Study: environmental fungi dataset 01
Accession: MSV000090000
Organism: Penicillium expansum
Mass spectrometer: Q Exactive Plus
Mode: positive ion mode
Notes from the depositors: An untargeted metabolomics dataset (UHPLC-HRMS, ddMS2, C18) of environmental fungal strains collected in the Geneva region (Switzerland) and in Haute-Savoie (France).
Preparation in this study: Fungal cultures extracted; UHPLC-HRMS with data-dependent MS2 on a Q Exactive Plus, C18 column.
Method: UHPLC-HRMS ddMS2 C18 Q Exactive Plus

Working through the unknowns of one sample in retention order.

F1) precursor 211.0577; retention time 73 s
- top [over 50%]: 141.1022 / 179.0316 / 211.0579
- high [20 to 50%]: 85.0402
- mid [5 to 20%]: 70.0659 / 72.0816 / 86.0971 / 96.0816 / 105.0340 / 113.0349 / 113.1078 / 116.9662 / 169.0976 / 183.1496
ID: Small ions: 85.0402 C3H5N2O+.

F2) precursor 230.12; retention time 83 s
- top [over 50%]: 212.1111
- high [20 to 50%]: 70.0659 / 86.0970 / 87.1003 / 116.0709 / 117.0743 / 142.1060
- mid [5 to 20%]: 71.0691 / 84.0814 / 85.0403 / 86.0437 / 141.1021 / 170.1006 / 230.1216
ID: Small ions: 116.0709 C5H10NO2+, 86.0970 C5H12N+, 84.0814 C5H10N+. Commonly read as 86.0970 (leucine or isoleucine immonium), though other structures fit.

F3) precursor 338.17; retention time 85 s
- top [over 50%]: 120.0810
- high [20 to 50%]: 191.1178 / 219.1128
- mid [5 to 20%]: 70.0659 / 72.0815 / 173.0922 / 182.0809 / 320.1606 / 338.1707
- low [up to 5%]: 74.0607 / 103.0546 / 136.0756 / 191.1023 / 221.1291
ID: Small ions: 173.0922 C7H13N2O3+, 120.0810 C8H10N+. Commonly read as 120.0810 (phenylalanine immonium), though other structures fit.

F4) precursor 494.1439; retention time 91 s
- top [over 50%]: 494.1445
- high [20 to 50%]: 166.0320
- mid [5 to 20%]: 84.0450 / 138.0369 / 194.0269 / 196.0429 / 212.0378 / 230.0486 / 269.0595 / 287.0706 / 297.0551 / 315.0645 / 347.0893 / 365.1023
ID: Small ions: 84.0450 C4H6NO+. Commonly read as 84.0450 (glutamate or glutamine fragment), though other structures fit.

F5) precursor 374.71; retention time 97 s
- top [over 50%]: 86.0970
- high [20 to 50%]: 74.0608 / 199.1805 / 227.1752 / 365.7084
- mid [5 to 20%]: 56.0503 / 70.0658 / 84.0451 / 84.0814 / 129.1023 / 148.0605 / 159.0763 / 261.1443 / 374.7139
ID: Small ions: 148.0605 C5H10NO4+, 129.1023 C6H13N2O+, 86.0970 C5H12N+, 84.0814 C5H10N+. Commonly read as 86.0970 (leucine or isoleucine immonium), 84.0814 (lysine or pipecolate immonium), though other structures fit.

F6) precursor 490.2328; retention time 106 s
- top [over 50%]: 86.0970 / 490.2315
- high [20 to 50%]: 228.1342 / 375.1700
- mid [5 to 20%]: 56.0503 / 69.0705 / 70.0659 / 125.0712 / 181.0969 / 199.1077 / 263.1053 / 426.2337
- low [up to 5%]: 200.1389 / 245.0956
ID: Small ions: 125.0712 C6H9N2O+, 86.0970 C5H12N+, 69.0705 C5H9+. Commonly read as 86.0970 (leucine or isoleucine immonium), though other structures fit.

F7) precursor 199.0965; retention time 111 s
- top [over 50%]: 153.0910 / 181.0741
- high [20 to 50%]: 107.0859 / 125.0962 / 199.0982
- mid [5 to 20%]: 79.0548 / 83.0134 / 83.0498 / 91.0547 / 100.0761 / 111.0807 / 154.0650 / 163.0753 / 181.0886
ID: Small ions: 125.0962 C8H13O+, 111.0807 C7H11O+, 107.0859 C8H11+, 91.0547 C7H7+, 83.0498 C5H7O+, 83.0134 C4H3O2+, 79.0548 C6H7+.

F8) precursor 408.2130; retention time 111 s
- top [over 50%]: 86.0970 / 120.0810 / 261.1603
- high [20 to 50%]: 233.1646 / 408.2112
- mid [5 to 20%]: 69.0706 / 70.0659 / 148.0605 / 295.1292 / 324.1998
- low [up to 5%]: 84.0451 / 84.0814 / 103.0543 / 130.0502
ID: Small ions: 148.0605 C5H10NO4+, 120.0810 C8H10N+, 86.0970 C5H12N+. Commonly read as 120.0810 (phenylalanine immonium), 86.0970 (leucine or isoleucine immonium), though other structures fit.
